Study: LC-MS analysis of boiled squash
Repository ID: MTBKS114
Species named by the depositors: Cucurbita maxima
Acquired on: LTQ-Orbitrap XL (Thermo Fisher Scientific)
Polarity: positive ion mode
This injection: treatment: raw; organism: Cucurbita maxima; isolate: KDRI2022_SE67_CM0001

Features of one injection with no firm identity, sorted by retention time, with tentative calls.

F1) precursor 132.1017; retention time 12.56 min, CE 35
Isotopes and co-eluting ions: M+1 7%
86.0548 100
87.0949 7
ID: The ion is C6H14NO2+. This scan alone may not settle the call. Some main peaks are unassigned, so the spectrum may be mixed.

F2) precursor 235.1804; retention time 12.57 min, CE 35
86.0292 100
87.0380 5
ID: Tentative composition C14H23N2O+. Some main peaks are unassigned, so the spectrum may be mixed.

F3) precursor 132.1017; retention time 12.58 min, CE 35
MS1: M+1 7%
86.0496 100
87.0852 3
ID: Tentative composition C6H14NO2+. Some main peaks are unassigned, so the spectrum may be mixed.

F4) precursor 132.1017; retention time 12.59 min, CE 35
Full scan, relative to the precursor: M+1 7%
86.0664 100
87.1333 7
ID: The ion is C6H14NO2+. This scan alone may not settle the call. Some main peaks are unassigned, so the spectrum may be mixed.

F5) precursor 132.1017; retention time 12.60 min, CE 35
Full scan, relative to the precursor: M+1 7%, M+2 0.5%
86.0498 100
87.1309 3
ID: The ion is C6H14NO2+. This scan alone may not settle the call. Some main peaks are unassigned, so the spectrum may be mixed.

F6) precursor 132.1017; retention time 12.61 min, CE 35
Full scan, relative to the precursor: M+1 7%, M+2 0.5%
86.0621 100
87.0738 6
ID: The ion is C6H14NO2+. Some main peaks are unassigned, so the spectrum may be mixed.

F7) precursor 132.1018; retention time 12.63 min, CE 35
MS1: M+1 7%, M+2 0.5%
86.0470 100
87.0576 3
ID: The ion is C6H14NO2+. This scan alone may not settle the call. Some main peaks are unassigned, so the spectrum may be mixed.

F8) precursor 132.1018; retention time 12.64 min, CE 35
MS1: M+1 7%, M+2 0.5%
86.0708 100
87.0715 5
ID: The ion is C6H14NO2+. This scan alone may not settle the call. Some main peaks are unassigned, so the spectrum may be mixed.

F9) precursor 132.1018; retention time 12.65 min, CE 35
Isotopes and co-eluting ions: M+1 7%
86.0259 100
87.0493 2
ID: Tentative composition C6H14NO2+. This scan alone may not settle the call. Some main peaks are unassigned, so the spectrum may be mixed.

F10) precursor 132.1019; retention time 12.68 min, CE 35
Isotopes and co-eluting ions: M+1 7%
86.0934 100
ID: The ion is C6H14NO2+. This scan alone may not settle the call.

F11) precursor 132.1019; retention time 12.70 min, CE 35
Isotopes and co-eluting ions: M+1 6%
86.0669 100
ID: The ion is C6H14NO2+. Some main peaks are unassigned, so the spectrum may be mixed.

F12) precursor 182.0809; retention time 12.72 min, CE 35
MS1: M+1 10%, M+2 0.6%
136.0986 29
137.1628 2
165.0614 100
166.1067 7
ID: The ion is C9H12NO3+. This scan alone may not settle the call. Some main peaks are unassigned, so the spectrum may be mixed.

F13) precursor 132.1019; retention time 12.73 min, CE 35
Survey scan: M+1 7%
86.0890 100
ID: The ion is C6H14NO2+. Some main peaks are unassigned, so the spectrum may be mixed.

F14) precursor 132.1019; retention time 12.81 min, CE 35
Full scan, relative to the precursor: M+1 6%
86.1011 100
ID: Tentative composition C6H14NO2+. This scan alone may not settle the call. Some main peaks are unassigned, so the spectrum may be mixed.

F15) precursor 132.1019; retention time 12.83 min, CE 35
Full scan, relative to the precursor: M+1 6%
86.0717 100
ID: The ion is C6H14NO2+. This scan alone may not settle the call.

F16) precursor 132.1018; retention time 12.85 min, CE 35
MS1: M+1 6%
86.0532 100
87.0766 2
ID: Tentative composition C6H14NO2+. Some main peaks are unassigned, so the spectrum may be mixed.

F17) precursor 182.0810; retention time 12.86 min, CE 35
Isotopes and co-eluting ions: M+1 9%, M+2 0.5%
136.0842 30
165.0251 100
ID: The ion is C9H12NO3+. This scan alone may not settle the call. Some main peaks are unassigned, so the spectrum may be mixed.

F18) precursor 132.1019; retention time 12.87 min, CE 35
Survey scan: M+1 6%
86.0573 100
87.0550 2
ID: The ion is C6H14NO2+. This scan alone may not settle the call. Some main peaks are unassigned, so the spectrum may be mixed.

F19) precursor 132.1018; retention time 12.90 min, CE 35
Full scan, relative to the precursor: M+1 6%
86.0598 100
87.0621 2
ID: Ion C6H14NO2+, likely [M+H]+ of C6H13NO2; structure open. This scan alone may not settle the call.
Assigned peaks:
86.0598 C4H8NO+ (C2H6O lost)

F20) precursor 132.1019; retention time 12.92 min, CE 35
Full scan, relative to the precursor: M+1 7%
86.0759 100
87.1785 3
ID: The ion is C6H14NO2+. This scan alone may not settle the call. Some main peaks are unassigned, so the spectrum may be mixed.

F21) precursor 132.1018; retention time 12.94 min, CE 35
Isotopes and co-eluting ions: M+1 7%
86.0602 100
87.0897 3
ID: Ion C6H14NO2+, likely [M+H]+ of C6H13NO2; structure open. This scan alone may not settle the call.
Assigned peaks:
86.0602 C4H8NO+ (C2H6O lost)

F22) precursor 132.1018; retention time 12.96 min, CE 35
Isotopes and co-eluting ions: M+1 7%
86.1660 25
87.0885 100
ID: The ion is C6H14NO2+. This scan alone may not settle the call. Some main peaks are unassigned, so the spectrum may be mixed.

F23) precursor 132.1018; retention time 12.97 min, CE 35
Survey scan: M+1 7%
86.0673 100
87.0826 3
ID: The ion is C6H14NO2+. This scan alone may not settle the call. Some main peaks are unassigned, so the spectrum may be mixed.

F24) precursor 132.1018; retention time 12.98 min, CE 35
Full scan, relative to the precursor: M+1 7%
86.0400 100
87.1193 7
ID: The ion is C6H14NO2+. This scan alone may not settle the call. Some main peaks are unassigned, so the spectrum may be mixed.

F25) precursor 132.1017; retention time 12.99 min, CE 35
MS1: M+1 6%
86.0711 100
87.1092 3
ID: The ion is C6H14NO2+. This scan alone may not settle the call.
